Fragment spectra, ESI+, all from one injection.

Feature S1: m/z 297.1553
132.0805 100 <C9H10N+> | 192.1022 41 <C11H14NO2+> | 219.1111 33 <C12H15N2O2+ (loss of CH6N2O2)> | 159.0909 20 <C10H11N2+> | 160.0791 15
177.1033 13 <C10H13N2O+> | 279.1396 12 | 205.0989 11 | 133.0823 11 | 220.1161 11
193.1004 10 | 117.0555 9 <C5H9O3+> | 130.0642 9 <C9H8N+> | 237.1200 8 | 95.0584 7
121.0632 7 | 122.0955 7 <C8H12N+> | 118.0662 7 <C8H8N+>
Annotation?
Best ion formula, uncertain: C13H21N4O4+. RT = 2.7 min.
Possible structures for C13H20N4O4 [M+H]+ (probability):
COC(=O)C(CCCNC(=N)N)n1c(C=O)ccc1CO (in silico) (15%)
none of these (85%)

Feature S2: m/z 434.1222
287.0690 100 <C11H15N2O5S+> | 184.0426 88 <C8H10NO2S+> | 231.0419 56 <C8H11N2O4S+> | 162.0209 40 | 159.0105 40 <C6H7O3S+>
185.0292 36 <C4H9O8+> | 156.0446 32 | 203.0469 31 <C7H11N2O3S+> | 233.0593 30 | 130.0500 26 <C5H8NO3+>
127.0377 24 | 202.0525 24 <C8H12NO3S+> | 232.0492 22 | 245.0593 19 <C9H13N2O4S+> | 359.0905 18 <C14H19N2O7S+ (loss of C2H5NO2)>
179.0459 18 <C8H7N2O3+> | 157.0304 17 <C5H7N3OS+•> | 163.0359 16 <C4H7N2O5+>
Annotation?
Likely formula C16H23N3O9S ([M+H]+, ion C16H24N3O9S+). Likely class: Carboxylic acids and derivatives. RT = 2.8 min

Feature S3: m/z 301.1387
194.0807 100 <C10H12NO3+> | 206.0802 87 <C11H12NO3+ (loss of C2H9NO3)> | 166.0853 72 <C9H12NO2+> | 210.0750 63 <C10H12NO4+ (loss of C3H9NO2)> | 148.0760 49 <C9H10NO+>
203.0819 49 <C11H11N2O2+ (loss of C2H10O4)> | 209.0906 45 <C10H13N2O3+ (loss of C3H8O3)> | 162.0942 43 | 174.0893 41 | 178.0856 41 <C10H12NO2+>
222.0757 40 <C11H12NO4+ (loss of C2H9NO2)> | 220.0977 37 <C12H14NO3+ (loss of CH7NO3)> | 221.0942 37 | 202.0862 36 <C12H12NO2+ (loss of CH9NO4)> | 204.1011 33 <C12H14NO2+ (loss of CH7NO4)>
160.0738 33 | 192.1012 32 <C11H14NO2+> | 150.0909 30 <C9H12NO+>
What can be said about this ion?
Composition C13H21N2O6+; not identified further. A better scan would help confirm this. RT = 2.8 min

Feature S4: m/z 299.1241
194.0810 100 <C10H12NO3+> | 222.0757 57 <C11H12NO4+ (loss of C2H7NO2)> | 178.0863 50 <C10H12NO2+> | 246.0758 29 <C13H12NO4+ (loss of 2 H2O + NH3)> | 160.0748 21 <C10H10NO+>
264.0865 21 <C13H14NO5+ (loss of H2O + NH3)> | 221.0916 20 <C11H13N2O3+ (loss of C2H6O3)> | 236.0916 18 <C12H14NO4+ (loss of CH5NO2)> | 176.0705 18 <C10H10NO2+> | 204.0646 18 <C11H10NO3+ (loss of C2H9NO3)>
160.0385 17 <C9H6NO2+> | 166.0862 17 <C9H12NO2+> | 175.0869 15 <C10H11N2O+> | 150.0916 14 <C9H12NO+> | 150.0547 13 <C8H8NO2+>
108.0448 11 <C6H6NO+> | 148.0753 10 <C9H10NO+> | 87.0453 9
Identity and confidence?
Best ion formula, uncertain: C13H19N2O6+. RT = 2.8 min

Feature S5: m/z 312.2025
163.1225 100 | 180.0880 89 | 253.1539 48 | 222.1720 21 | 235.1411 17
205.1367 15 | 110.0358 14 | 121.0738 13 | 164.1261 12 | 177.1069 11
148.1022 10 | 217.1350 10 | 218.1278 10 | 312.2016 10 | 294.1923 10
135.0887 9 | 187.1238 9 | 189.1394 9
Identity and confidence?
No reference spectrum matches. Ranked ion formulas (unconfirmed): C14H26N5O3+, score 0.89. The first would be C14H25N5O3 as [M+H]+. If C14H26N5O3+: main product ions: 294.1923 C14H24N5O2+, 253.1539 C13H21N2O3+, 222.1720 C11H20N5+, 218.1278 C12H16N3O+, 217.1350 C13H17N2O+, 189.1394 C12H17N2+, 187.1238 C12H15N2+, 180.0880 C7H10N5O+, 163.1225 C10H15N2+. RT = 2.9 min

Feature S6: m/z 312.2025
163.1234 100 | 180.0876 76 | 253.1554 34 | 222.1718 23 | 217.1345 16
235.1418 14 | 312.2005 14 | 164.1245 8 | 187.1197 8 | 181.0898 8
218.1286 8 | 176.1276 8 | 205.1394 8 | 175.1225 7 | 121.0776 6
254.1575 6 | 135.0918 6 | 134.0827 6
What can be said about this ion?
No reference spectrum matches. Formula: undetermined. RT = 2.9 min

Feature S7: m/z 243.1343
152.0927 100 <C5H14NO4+ (loss of C6H5N)> | 137.0697 90 <C7H9N2O+> | 165.1022 52 <C9H13N2O+ (loss of C2H6O3)> | 243.1328 41 <precursor> | 136.0979 38 <C5H14NO3+>
149.1089 32 | 108.0816 32 <C7H10N+> | 179.1183 30 <C10H15N2O+ (loss of CH2O2 + H2O)> | 96.0666 28 | 137.1031 23
166.1099 23 <C9H14N2O+•> | 122.0807 23 <C4H12NO3+> | 135.0520 20 | 161.1026 19 | 109.0747 19 <C6H9N2+>
153.1008 19 | 146.0817 18 <C6H12NO3+ (loss of C5H7NO)> | 163.0871 18 <C9H11N2O+ (loss of C2H8O3)>
What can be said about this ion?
Likely formula C11H18N2O4 ([M+H]+, ion C11H19N2O4+). A better scan would help confirm this. RT = 2.9 min

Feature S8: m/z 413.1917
163.0385 100 <C9H7O3+> | 219.0726 68 | 329.1471 44 | 234.1151 31 <C16H14N2+•> | 145.0255 26
198.1147 20 <C13H14N2+•> | 177.1197 15 | 411.2157 15 | 84.0443 15 <C4H6NO+> | 98.0572 15
305.1526 15 | 134.0888 14 | 150.0913 14 <C9H12NO+> | 330.1513 14 | 233.1340 14 <C18H17+>
296.0894 13 | 297.1324 13 <C15H21O6+> | 188.1256 13
What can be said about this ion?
Likely formula C19H28N2O8 ([M+H]+, ion C19H29N2O8+). Likely class: Cinnamic acids and derivatives. A better scan would help confirm this. RT = 3.0 min.
Possible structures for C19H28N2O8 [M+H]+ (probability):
O=C(C=Cc1ccc(O)c(O)c1)NCCCCNCC(=O)C(O)C(O)C(O)CO (in silico) (15%)
none of these (85%)

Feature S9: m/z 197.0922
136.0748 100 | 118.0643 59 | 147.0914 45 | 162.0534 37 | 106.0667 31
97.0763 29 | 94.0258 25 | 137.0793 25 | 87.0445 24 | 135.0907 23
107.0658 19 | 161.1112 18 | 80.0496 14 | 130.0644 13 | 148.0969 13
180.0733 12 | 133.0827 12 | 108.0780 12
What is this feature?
Composition C9H13N2O3+; not identified further. RT = 3.0 min

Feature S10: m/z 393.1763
197.0920 100 <C9H13N2O3+> | 136.0744 94 | 154.0861 47 <C8H12NO2+> | 162.0538 22 <C9H8NO2+> | 180.0664 21 <C9H10NO3+>
198.0944 15 | 179.0849 12 <C14H11+> | 137.0790 11 | 155.0913 8 | 177.1341 8 <C6H17N4O2+>
195.1479 7 <C11H19N2O+> | 118.0636 7 | 124.0743 7 | 181.0686 6 | 329.1770 6
281.1433 6 | 107.0684 6 | 374.1690 6
Which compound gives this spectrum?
Best ion formula, uncertain: C18H25N4O6+. RT = 3.1 min

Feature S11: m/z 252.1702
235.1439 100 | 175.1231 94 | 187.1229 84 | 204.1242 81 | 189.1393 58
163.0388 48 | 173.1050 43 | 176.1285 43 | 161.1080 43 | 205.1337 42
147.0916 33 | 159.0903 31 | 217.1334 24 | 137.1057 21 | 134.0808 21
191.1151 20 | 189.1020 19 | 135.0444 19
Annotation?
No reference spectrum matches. Ranked ion formulas (unconfirmed): C13H22N3O2+, score 0.78. The first would be C13H21N3O2 as [M+H]+. If C13H22N3O2+: fragments: 235.1439 C13H19N2O2+, 217.1334 C13H17N2O+, 205.1337 C12H17N2O+, 189.1393 C12H17N2+, 189.1020 C11H13N2O+, 187.1229 C12H15N2+, 175.1231 C11H15N2+, 161.1080 C10H13N2+, 159.0903 C10H11N2+, 147.0916 C9H11N2+, 135.0444 C8H7O2+. Mass differences fit NH3 to 235.1439, H2O + NH3 to 217.1334, C3H9NO2 to 161.1080. RT = 3.1 min

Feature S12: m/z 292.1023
182.0798 100 <C9H12NO3+> | 139.0017 60 | 111.0071 38 <C5H3O3+> | 210.0764 29 <C10H12NO4+ (loss of CH6O4)> | 228.0835 25
129.0174 21 <C5H5O4+> | 140.0684 15 | 136.0733 15 | 157.0154 13 | 128.0360 13
156.0290 13 <C6H6NO4+> | 118.0851 12 <C5H12NO2+> | 161.1080 12 | 211.0838 11 <C10H13NO4+•> | 204.1121 11
190.0908 10 | 162.0881 10 | 219.1158 10
Which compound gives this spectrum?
Likely formula C11H17NO8 ([M+H]+, ion C11H18NO8+). Likely class: Carboxylic acids and derivatives. A better scan would help confirm this. RT = 3.1 min.
Possible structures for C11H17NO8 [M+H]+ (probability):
CC(C)C(NC(=O)CC(O)(CC(=O)O)C(=O)O)C(=O)O (in silico) (8%)
CC(C)C(NC(=O)C(O)(CC(=O)O)CC(=O)O)C(=O)O (in silico) (6%)
none of these (86%)

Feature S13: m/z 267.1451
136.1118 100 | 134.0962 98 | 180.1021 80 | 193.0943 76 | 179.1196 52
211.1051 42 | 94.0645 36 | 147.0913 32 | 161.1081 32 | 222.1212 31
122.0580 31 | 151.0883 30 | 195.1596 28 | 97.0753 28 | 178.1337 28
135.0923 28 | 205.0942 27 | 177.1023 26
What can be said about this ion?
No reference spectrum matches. Formula: undetermined. Fragments with one fitting formula: 147.0913 C9H11N2+, 136.1118 C9H14N+, 134.0962 C9H12N+. RT = 3.2 min

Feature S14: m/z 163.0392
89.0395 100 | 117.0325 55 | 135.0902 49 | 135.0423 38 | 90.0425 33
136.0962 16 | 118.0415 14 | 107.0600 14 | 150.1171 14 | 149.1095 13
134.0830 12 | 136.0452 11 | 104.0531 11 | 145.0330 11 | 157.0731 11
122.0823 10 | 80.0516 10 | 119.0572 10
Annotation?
Likely formula C9H6O3 ([M+H]+, ion C9H7O3+). RT = 3.2 min

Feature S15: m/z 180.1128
135.0912 100 <C8H11N2+ (loss of CH3NO)> | 136.0981 30 | 163.0865 16 <C9H11N2O+ (loss of NH3)> | 107.0610 16 <C6H7N2+ (loss of C3H7NO)> | 120.0680 10
121.0757 9 <C7H9N2+ (loss of C2H5NO)> | 122.0822 7 | 137.1059 6 | 133.0758 5 <C8H9N2+ (loss of CH5NO)> | 134.0814 3
108.0652 3 | 93.0461 3 | 148.0601 3 | 108.0806 2 | 119.0579 2
155.0619 2 | 80.0498 2 | 97.9745 2
Identity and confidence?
Likely formula C9H13N3O ([M+H]+, ion C9H14N3O+). Likely class: Diazines. RT = 3.3 min

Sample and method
Source: Solanum tuberosum
Mass spectrometer: maXis Impact
Flesh color: Purple
Material: potato tuber
Strain: Purple Majesty
Method: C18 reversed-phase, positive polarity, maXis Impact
Treatment: Chips
Data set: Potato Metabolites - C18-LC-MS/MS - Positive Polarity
